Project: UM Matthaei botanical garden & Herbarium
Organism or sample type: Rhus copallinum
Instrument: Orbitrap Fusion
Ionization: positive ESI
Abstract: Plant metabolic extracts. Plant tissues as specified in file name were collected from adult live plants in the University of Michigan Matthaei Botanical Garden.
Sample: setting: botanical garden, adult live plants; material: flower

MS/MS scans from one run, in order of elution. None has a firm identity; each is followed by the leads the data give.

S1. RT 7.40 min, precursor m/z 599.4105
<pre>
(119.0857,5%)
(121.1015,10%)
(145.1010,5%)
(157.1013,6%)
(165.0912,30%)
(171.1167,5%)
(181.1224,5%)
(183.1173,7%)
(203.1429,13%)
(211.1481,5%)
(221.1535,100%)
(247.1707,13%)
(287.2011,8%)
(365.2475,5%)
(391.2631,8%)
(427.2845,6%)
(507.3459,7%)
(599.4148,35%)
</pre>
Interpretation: Tentative composition C40H55O4+. Likely class: Prenol lipids. Estimated probability 0.76.
Peak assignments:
  599.4148: C40H55O4+ (precursor)
  507.3459: C33H47O4+
  427.2845: C27H39O4+
  391.2631: C27H35O2+
  365.2475: C25H33O2+
  287.2011: C19H27O2+
  247.1707: C16H23O2+
  221.1535: C14H21O2+
  211.1481: C16H19+
  203.1429: C14H19O+
  183.1173: C14H15+
  181.1224: C11H17O2+
  171.1167: C13H15+
  165.0912: C10H13O2+
  157.1013: C12H13+
  145.1010: C11H13+
  121.1015: C9H13+
  119.0857: C9H11+

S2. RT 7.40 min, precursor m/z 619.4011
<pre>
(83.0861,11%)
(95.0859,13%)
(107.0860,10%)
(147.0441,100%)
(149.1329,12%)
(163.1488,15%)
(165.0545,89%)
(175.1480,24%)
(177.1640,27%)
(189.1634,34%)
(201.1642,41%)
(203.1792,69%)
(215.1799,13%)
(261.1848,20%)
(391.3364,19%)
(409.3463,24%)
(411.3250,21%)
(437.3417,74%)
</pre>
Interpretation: Tentatively 3-O-cis-Coumaroylmaslinic acid, CC1(C)CCC2(C(=O)O)CCC3(C)C(=CCC4C5(C)CC(O)C(OC(=O)C=Cc6ccc(O)cc6)C(C)(C)C5CCC43C)C2C1 or a related isomer (C39H54O6, [M+H]+). Likely class: Prenol lipids. Estimated probability 0.52.
Peak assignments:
  437.3417: C30H45O2+
  411.3250: C28H43O2+
  409.3463: C29H45O+
  391.3364: C29H43+
  261.1848: C17H25O2+
  215.1799: C16H23+
  203.1792: C15H23+
  201.1642: C15H21+
  189.1634: C14H21+
  177.1640: C13H21+
  175.1480: C13H19+
  165.0545: C9H9O3+
  163.1488: C12H19+
  149.1329: C11H17+
  147.0441: C9H7O2+
  107.0860: C8H11+
  95.0859: C7H11+
  83.0861: C6H11+
Ranked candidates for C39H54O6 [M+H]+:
  3-O-cis-Coumaroylmaslinic acid, CC1(C)CCC2(C(=O)O)CCC3(C)C(=CCC4C5(C)CC(O)C(OC(=O)C=Cc6ccc(O)cc6)C(C)(C)C5CCC43C)C2C1 (15%)
  CC1CCC2(C(=O)O)CCC3(C)C(=CCC4C5(C)CC(O)C(OC(=O)C=Cc6ccc(O)cc6)C(C)(C)C5CCC43C)C2C1C (9%)
  something else (76%)

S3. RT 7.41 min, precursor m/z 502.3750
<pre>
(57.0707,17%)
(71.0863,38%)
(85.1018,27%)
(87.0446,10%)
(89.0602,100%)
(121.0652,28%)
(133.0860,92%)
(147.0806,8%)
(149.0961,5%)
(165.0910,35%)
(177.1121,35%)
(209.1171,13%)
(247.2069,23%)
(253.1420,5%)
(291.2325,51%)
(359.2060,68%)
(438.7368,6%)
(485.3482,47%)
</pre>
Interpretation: Tentatively CCCCCCCCCc1ccc(OCCOCCOCCOCCOCCOCCO)cc1 or a related isomer (C27H48O7, [M+NH4]+). Likely class: Benzene and substituted derivatives. Estimated probability 0.51.
Peak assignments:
  485.3482: C27H49O7+
  359.2060: C18H31O7+
  247.2069: C17H27O+
  209.1171: C12H17O3+
  165.0910: C10H13O2+
  149.0961: C10H13O+
  147.0806: C10H11O+
  121.0652: C8H9O+
  87.0446: C4H7O2+
  85.1018: C6H13+
  71.0863: C5H11+
  57.0707: C4H9+
Ranked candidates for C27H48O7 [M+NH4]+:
  CCCCCCC(C)(C)c1ccc(OCCOCCOCCOCCOCCOCCO)cc1 (21%)
  CCCCCCCCCc1ccc(OCCOCCOCCOCCOCCOCCO)cc1 (14%)
  something else (65%)

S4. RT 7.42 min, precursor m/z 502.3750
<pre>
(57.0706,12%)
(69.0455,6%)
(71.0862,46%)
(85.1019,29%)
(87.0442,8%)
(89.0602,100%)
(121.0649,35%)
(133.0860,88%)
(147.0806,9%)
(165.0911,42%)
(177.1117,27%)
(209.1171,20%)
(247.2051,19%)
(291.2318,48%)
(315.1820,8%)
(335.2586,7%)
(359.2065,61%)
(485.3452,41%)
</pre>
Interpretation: Tentatively CCCCCCCCCc1ccc(OCCOCCOCCOCCOCCOCCO)cc1 or a related isomer (C27H48O7, [M+NH4]+). Likely class: Benzene and substituted derivatives. Estimated probability 0.51.
Peak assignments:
  359.2065: C18H31O7+
  315.1820: C16H27O6+
  247.2051: C17H27O+
  209.1171: C12H17O3+
  165.0911: C10H13O2+
  147.0806: C10H11O+
  121.0649: C8H9O+
  87.0442: C4H7O2+
  85.1019: C6H13+
  71.0862: C5H11+
  57.0706: C4H9+
Ranked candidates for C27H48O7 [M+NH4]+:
  CCCCCCC(C)(C)c1ccc(OCCOCCOCCOCCOCCOCCO)cc1 (21%)
  CCCCCCCCCc1ccc(OCCOCCOCCOCCOCCOCCO)cc1 (14%)
  something else (65%)

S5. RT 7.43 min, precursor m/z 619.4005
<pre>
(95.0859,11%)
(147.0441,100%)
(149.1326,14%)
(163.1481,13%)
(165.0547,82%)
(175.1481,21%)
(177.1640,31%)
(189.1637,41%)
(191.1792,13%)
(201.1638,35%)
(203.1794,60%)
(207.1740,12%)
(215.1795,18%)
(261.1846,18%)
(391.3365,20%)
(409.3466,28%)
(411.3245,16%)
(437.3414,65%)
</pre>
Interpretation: Tentatively 3-O-cis-Coumaroylmaslinic acid, CC1(C)CCC2(C(=O)O)CCC3(C)C(=CCC4C5(C)CC(O)C(OC(=O)C=Cc6ccc(O)cc6)C(C)(C)C5CCC43C)C2C1 or a related isomer (C39H54O6, [M+H]+). Likely class: Prenol lipids. Estimated probability 0.52.
Peak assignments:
  437.3414: C30H45O2+
  411.3245: C28H43O2+
  409.3466: C29H45O+
  391.3365: C29H43+
  261.1846: C17H25O2+
  215.1795: C16H23+
  207.1740: C14H23O+
  203.1794: C15H23+
  201.1638: C15H21+
  191.1792: C14H23+
  189.1637: C14H21+
  177.1640: C13H21+
  175.1481: C13H19+
  165.0547: C9H9O3+
  163.1481: C12H19+
  149.1326: C11H17+
  147.0441: C9H7O2+
  95.0859: C7H11+
Ranked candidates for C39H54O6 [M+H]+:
  3-O-cis-Coumaroylmaslinic acid, CC1(C)CCC2(C(=O)O)CCC3(C)C(=CCC4C5(C)CC(O)C(OC(=O)C=Cc6ccc(O)cc6)C(C)(C)C5CCC43C)C2C1 (15%)
  CC1CCC2(C(=O)O)CCC3(C)C(=CCC4C5(C)CC(O)C(OC(=O)C=Cc6ccc(O)cc6)C(C)(C)C5CCC43C)C2C1C (9%)
  something else (76%)

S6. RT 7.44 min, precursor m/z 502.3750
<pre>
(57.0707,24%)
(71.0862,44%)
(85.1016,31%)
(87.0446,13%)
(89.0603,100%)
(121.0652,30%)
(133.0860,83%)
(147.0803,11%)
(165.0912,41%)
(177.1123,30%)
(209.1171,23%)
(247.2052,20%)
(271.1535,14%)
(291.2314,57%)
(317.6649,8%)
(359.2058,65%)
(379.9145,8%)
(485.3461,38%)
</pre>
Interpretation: Tentatively CCCCCCCCCc1ccc(OCCOCCOCCOCCOCCOCCO)cc1 or a related isomer (C27H48O7, [M+NH4]+). Likely class: Benzene and substituted derivatives. Estimated probability 0.51.
Peak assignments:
  485.3461: C27H49O7+
  359.2058: C18H31O7+
  271.1535: C14H23O5+
  247.2052: C17H27O+
  209.1171: C12H17O3+
  165.0912: C10H13O2+
  147.0803: C10H11O+
  121.0652: C8H9O+
  87.0446: C4H7O2+
  85.1016: C6H13+
  71.0862: C5H11+
  57.0707: C4H9+
Ranked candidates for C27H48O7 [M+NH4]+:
  CCCCCCC(C)(C)c1ccc(OCCOCCOCCOCCOCCOCCO)cc1 (21%)
  CCCCCCCCCc1ccc(OCCOCCOCCOCCOCCOCCO)cc1 (14%)
  something else (65%)

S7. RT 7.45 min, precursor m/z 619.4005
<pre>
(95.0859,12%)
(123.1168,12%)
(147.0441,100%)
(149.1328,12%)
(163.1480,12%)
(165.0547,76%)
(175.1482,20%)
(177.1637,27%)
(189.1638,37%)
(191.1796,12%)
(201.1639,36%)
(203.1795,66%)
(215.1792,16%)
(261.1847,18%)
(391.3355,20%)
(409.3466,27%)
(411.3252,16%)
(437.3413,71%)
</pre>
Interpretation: Tentatively 3-O-cis-Coumaroylmaslinic acid, CC1(C)CCC2(C(=O)O)CCC3(C)C(=CCC4C5(C)CC(O)C(OC(=O)C=Cc6ccc(O)cc6)C(C)(C)C5CCC43C)C2C1 or a related isomer (C39H54O6, [M+H]+). Likely class: Prenol lipids. Estimated probability 0.52.
Peak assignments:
  437.3413: C30H45O2+
  411.3252: C28H43O2+
  409.3466: C29H45O+
  391.3355: C29H43+
  261.1847: C17H25O2+
  215.1792: C16H23+
  203.1795: C15H23+
  201.1639: C15H21+
  191.1796: C14H23+
  189.1638: C14H21+
  177.1637: C13H21+
  175.1482: C13H19+
  165.0547: C9H9O3+
  163.1480: C12H19+
  149.1328: C11H17+
  147.0441: C9H7O2+
  123.1168: C9H15+
  95.0859: C7H11+
Ranked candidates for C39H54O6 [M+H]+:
  3-O-cis-Coumaroylmaslinic acid, CC1(C)CCC2(C(=O)O)CCC3(C)C(=CCC4C5(C)CC(O)C(OC(=O)C=Cc6ccc(O)cc6)C(C)(C)C5CCC43C)C2C1 (15%)
  CC1CCC2(C(=O)O)CCC3(C)C(=CCC4C5(C)CC(O)C(OC(=O)C=Cc6ccc(O)cc6)C(C)(C)C5CCC43C)C2C1C (9%)
  something else (76%)

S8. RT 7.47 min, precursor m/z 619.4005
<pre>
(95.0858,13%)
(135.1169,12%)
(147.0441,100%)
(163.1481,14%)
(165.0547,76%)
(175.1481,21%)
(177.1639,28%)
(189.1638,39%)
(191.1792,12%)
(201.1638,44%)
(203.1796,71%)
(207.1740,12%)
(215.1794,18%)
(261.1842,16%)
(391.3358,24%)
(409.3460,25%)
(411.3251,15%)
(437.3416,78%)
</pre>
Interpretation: Tentatively 3-O-cis-Coumaroylmaslinic acid, CC1(C)CCC2(C(=O)O)CCC3(C)C(=CCC4C5(C)CC(O)C(OC(=O)C=Cc6ccc(O)cc6)C(C)(C)C5CCC43C)C2C1 or a related isomer (C39H54O6, [M+H]+). Likely class: Prenol lipids. Estimated probability 0.52.
Peak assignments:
  437.3416: C30H45O2+
  411.3251: C28H43O2+
  409.3460: C29H45O+
  391.3358: C29H43+
  261.1842: C17H25O2+
  215.1794: C16H23+
  207.1740: C14H23O+
  203.1796: C15H23+
  201.1638: C15H21+
  191.1792: C14H23+
  189.1638: C14H21+
  177.1639: C13H21+
  175.1481: C13H19+
  165.0547: C9H9O3+
  163.1481: C12H19+
  147.0441: C9H7O2+
  135.1169: C10H15+
  95.0858: C7H11+
Ranked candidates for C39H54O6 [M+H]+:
  3-O-cis-Coumaroylmaslinic acid, CC1(C)CCC2(C(=O)O)CCC3(C)C(=CCC4C5(C)CC(O)C(OC(=O)C=Cc6ccc(O)cc6)C(C)(C)C5CCC43C)C2C1 (15%)
  CC1CCC2(C(=O)O)CCC3(C)C(=CCC4C5(C)CC(O)C(OC(=O)C=Cc6ccc(O)cc6)C(C)(C)C5CCC43C)C2C1C (9%)
  something else (76%)

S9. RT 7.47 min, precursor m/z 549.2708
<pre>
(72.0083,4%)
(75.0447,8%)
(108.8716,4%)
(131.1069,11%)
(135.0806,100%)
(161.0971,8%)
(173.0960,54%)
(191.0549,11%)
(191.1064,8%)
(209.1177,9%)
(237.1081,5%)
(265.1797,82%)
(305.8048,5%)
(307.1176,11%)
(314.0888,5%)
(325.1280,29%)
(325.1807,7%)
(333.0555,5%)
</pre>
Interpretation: Tentative composition C29H41O10+. Estimated probability 0.51.
Peak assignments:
  325.1807: C21H25O3+
  325.1280: C16H21O7+
  307.1176: C16H19O6+
  265.1797: C16H25O3+
  209.1177: C12H17O3+
  191.1064: C12H15O2+
  191.0549: C7H11O6+
  173.0960: C12H13O+
  161.0971: C11H13O+
  135.0806: C9H11O+
  131.1069: C7H15O2+
  75.0447: C3H7O2+

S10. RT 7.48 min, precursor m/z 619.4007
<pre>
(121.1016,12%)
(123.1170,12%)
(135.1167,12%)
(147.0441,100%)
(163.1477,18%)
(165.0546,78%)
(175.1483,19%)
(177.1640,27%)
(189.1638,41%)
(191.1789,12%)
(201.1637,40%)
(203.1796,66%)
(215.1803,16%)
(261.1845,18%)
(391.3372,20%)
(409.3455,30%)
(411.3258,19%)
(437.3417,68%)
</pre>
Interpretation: Tentatively 3-O-cis-Coumaroylmaslinic acid, CC1(C)CCC2(C(=O)O)CCC3(C)C(=CCC4C5(C)CC(O)C(OC(=O)C=Cc6ccc(O)cc6)C(C)(C)C5CCC43C)C2C1 or a related isomer (C39H54O6, [M+H]+). Likely class: Prenol lipids. Estimated probability 0.52.
Peak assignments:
  437.3417: C30H45O2+
  411.3258: C28H43O2+
  409.3455: C29H45O+
  391.3372: C29H43+
  261.1845: C17H25O2+
  215.1803: C16H23+
  203.1796: C15H23+
  201.1637: C15H21+
  191.1789: C14H23+
  189.1638: C14H21+
  177.1640: C13H21+
  175.1483: C13H19+
  165.0546: C9H9O3+
  163.1477: C12H19+
  147.0441: C9H7O2+
  135.1167: C10H15+
  123.1170: C9H15+
  121.1016: C9H13+
Ranked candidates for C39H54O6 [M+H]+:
  3-O-cis-Coumaroylmaslinic acid, CC1(C)CCC2(C(=O)O)CCC3(C)C(=CCC4C5(C)CC(O)C(OC(=O)C=Cc6ccc(O)cc6)C(C)(C)C5CCC43C)C2C1 (15%)
  CC1CCC2(C(=O)O)CCC3(C)C(=CCC4C5(C)CC(O)C(OC(=O)C=Cc6ccc(O)cc6)C(C)(C)C5CCC43C)C2C1C (9%)
  something else (76%)

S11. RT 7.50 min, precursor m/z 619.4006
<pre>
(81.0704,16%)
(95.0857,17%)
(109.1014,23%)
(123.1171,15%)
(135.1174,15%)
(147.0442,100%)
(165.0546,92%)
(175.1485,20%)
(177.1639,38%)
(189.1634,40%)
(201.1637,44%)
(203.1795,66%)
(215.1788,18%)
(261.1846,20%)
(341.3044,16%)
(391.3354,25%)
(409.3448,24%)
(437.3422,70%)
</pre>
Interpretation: Tentatively 3-O-cis-Coumaroylmaslinic acid, CC1(C)CCC2(C(=O)O)CCC3(C)C(=CCC4C5(C)CC(O)C(OC(=O)C=Cc6ccc(O)cc6)C(C)(C)C5CCC43C)C2C1 or a related isomer (C39H54O6, [M+H]+). Likely class: Prenol lipids. Estimated probability 0.52.
Peak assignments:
  437.3422: C30H45O2+
  409.3448: C29H45O+
  391.3354: C29H43+
  341.3044: C21H41O3+
  261.1846: C17H25O2+
  215.1788: C16H23+
  203.1795: C15H23+
  201.1637: C15H21+
  189.1634: C14H21+
  177.1639: C13H21+
  175.1485: C13H19+
  165.0546: C9H9O3+
  147.0442: C9H7O2+
  135.1174: C10H15+
  123.1171: C9H15+
  109.1014: C8H13+
  95.0857: C7H11+
  81.0704: C6H9+
Ranked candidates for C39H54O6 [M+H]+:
  3-O-cis-Coumaroylmaslinic acid, CC1(C)CCC2(C(=O)O)CCC3(C)C(=CCC4C5(C)CC(O)C(OC(=O)C=Cc6ccc(O)cc6)C(C)(C)C5CCC43C)C2C1 (15%)
  CC1CCC2(C(=O)O)CCC3(C)C(=CCC4C5(C)CC(O)C(OC(=O)C=Cc6ccc(O)cc6)C(C)(C)C5CCC43C)C2C1C (9%)
  something else (76%)

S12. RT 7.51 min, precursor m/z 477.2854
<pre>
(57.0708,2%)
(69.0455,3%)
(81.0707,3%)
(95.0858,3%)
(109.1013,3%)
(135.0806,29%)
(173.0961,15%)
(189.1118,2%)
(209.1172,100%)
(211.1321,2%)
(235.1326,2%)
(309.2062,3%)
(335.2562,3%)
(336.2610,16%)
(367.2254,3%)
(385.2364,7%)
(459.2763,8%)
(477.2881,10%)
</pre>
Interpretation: Likely formula C27H40O7 ([M+H]+, ion C27H41O7+). Likely class: Benzene and substituted derivatives. Estimated probability 0.84.
Peak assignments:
  477.2881: C27H41O7+ (precursor)
  459.2763: C27H39O6+
  385.2364: C24H33O4+
  209.1172: C12H17O3+
  173.0961: C12H13O+
  135.0806: C9H11O+
Ranked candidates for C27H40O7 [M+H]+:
  CCCCOCCOCC(O)COc1ccc(C(C)(C)c2ccc(OCC(O)CO)cc2)cc1 (19%)
  something else (81%)

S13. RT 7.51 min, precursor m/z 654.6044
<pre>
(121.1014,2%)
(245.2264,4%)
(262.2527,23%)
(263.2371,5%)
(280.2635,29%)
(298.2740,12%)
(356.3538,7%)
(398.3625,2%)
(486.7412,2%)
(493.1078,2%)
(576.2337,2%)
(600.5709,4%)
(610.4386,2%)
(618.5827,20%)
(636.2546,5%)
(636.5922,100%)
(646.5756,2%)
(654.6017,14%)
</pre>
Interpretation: Tentatively the lipid Cer 40:1;O4 (C40H79NO5, [M+H]+). Estimated probability 0.66.
Peak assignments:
  654.6017: C40H80NO5+ (precursor)
  636.5922: C40H78NO4+
  618.5827: C40H76NO3+
  356.3538: C22H46NO2+
  298.2740: C18H36NO2+
  280.2635: C18H34NO+
  263.2371: C18H31O+
  262.2527: C18H32N+
  245.2264: C18H29+

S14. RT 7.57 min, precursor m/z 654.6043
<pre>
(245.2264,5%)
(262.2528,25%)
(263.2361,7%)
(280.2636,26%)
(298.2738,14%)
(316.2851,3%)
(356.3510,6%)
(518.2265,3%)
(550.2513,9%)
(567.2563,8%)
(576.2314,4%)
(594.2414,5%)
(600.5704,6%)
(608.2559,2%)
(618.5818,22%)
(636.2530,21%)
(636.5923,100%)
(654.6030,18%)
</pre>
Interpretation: Tentatively the lipid Cer 40:1;O4 (C40H79NO5, [M+H]+). Estimated probability 0.64.
Peak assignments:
  654.6030: C40H80NO5+ (precursor)
  636.5923: C40H78NO4+
  618.5818: C40H76NO3+
  600.5704: C40H74NO2+
  356.3510: C22H46NO2+
  298.2738: C18H36NO2+
  280.2636: C18H34NO+
  263.2361: C18H31O+
  262.2528: C18H32N+
  245.2264: C18H29+

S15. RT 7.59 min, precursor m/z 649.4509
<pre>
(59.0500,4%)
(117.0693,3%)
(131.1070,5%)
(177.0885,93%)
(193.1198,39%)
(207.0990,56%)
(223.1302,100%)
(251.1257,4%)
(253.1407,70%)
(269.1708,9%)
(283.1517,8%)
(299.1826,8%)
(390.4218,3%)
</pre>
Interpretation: Tentative composition C32H66NaO11+. This ion alone may not settle the call. Estimated probability 0.50.
Peak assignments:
  299.1826: C14H28NaO5+
  131.1070: C7H15O2+

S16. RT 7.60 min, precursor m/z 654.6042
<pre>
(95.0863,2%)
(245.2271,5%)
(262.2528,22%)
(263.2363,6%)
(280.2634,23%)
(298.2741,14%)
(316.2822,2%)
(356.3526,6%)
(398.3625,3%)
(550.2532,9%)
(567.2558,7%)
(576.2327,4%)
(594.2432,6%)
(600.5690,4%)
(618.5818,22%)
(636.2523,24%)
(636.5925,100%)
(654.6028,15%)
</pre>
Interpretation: Tentatively the lipid Cer 40:1;O4 (C40H79NO5, [M+H]+). Estimated probability 0.64.
Peak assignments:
  654.6028: C40H80NO5+ (precursor)
  636.5925: C40H78NO4+
  618.5818: C40H76NO3+
  356.3526: C22H46NO2+
  298.2741: C18H36NO2+
  280.2634: C18H34NO+
  263.2363: C18H31O+
  262.2528: C18H32N+
  245.2271: C18H29+

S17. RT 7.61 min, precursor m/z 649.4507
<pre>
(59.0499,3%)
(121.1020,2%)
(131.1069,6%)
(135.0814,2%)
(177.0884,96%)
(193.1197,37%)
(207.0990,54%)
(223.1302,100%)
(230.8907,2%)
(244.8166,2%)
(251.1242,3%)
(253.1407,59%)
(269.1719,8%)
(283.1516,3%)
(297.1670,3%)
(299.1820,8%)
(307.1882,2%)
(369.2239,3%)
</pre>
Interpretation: Tentative composition C32H66NaO11+. This ion alone may not settle the call. Estimated probability 0.61.
Peak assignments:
  299.1820: C14H28NaO5+
  269.1719: C13H26NaO4+
  131.1069: C7H15O2+

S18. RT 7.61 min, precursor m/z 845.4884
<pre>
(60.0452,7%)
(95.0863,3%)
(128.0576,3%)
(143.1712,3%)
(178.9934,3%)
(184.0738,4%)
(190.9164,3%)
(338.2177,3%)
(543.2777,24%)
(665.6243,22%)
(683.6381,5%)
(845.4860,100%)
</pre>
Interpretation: Small ions: 95.0863 C7H11+, 60.0452 C2H6NO+.

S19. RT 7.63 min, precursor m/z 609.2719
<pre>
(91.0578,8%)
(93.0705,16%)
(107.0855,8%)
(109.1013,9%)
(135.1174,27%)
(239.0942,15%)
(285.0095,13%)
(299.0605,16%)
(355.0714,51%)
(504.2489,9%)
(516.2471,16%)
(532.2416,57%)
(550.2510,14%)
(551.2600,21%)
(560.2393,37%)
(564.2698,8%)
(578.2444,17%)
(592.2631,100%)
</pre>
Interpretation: Tentative composition C35H37N4O6+.

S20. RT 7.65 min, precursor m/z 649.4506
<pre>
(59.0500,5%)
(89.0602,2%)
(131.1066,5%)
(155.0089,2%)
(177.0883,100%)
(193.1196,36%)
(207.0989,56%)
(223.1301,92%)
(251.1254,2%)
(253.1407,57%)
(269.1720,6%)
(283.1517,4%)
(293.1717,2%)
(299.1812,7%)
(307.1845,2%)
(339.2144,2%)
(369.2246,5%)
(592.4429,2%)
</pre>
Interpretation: Likely formula C32H66O11 ([M+Na]+, ion C32H66NaO11+). This ion alone may not settle the call. Estimated probability 0.80.
Peak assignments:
  269.1720: C13H26NaO4+
  131.1066: C7H15O2+
  59.0500: C3H7O+

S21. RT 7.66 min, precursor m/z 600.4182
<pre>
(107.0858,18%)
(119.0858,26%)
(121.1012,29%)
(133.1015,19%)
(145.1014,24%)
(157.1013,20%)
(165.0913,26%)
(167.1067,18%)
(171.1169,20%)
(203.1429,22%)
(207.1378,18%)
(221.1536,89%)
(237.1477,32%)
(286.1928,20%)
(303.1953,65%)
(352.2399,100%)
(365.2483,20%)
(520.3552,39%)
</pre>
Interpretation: Small ions: 171.1169 C13H15+, 157.1013 C12H13+, 145.1014 C11H13+, 133.1015 C10H13+, 121.1012 C9H13+, 119.0858 C9H11+, 107.0858 C8H11+. Formula candidates: C36H59NO4P+ (score 0.19, explains 100%).

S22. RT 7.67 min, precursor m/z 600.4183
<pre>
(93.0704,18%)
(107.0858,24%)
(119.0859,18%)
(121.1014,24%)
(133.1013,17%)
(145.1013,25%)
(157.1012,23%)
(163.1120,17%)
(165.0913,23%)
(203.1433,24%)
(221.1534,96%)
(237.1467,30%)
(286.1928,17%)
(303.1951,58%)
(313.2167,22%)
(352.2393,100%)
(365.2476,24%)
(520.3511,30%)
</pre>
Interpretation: Small ions: 163.1120 C11H15O+, 157.1012 C12H13+, 145.1013 C11H13+, 133.1013 C10H13+, 121.1014 C9H13+, 119.0859 C9H11+, 107.0858 C8H11+, 93.0704 C7H9+.

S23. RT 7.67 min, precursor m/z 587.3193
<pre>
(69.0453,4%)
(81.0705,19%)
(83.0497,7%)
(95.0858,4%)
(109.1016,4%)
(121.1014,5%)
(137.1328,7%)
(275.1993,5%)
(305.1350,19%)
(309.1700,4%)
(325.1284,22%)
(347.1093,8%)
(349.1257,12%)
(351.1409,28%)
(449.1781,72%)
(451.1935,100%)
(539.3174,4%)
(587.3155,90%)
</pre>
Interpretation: Small ions: 137.1328 C10H17+, 83.0497 C5H7O+, 81.0705 C6H9+. Formula candidates: C28H47N2O11+ (score 0.09, explains 94%); C31H48NaO9+ (score 0.09, explains 97%).

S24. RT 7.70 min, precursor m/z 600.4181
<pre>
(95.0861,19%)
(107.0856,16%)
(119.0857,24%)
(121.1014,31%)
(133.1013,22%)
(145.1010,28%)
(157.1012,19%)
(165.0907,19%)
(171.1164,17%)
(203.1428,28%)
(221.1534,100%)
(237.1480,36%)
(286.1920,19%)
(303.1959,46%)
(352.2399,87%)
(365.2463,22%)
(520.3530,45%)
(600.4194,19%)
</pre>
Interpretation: Small ions: 171.1164 C13H15+, 157.1012 C12H13+, 145.1010 C11H13+, 133.1013 C10H13+, 121.1014 C9H13+, 119.0857 C9H11+, 107.0856 C8H11+, 95.0861 C7H11+. Formula candidates: C36H59NO4P+ (score 0.18, explains 96%).

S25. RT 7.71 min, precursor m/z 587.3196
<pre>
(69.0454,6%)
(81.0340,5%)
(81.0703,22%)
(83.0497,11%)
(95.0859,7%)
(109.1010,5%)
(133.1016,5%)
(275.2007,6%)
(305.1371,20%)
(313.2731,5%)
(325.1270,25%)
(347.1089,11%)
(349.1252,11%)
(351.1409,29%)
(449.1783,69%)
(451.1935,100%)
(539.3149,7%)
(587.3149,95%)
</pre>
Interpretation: Small ions: 133.1016 C10H13+, 95.0859 C7H11+, 83.0497 C5H7O+, 81.0703 C6H9+, 81.0340 C5H5O+, 69.0454 C3H5N2+. Formula candidates: C31H48NaO9+ (score 0.15, explains 90%).
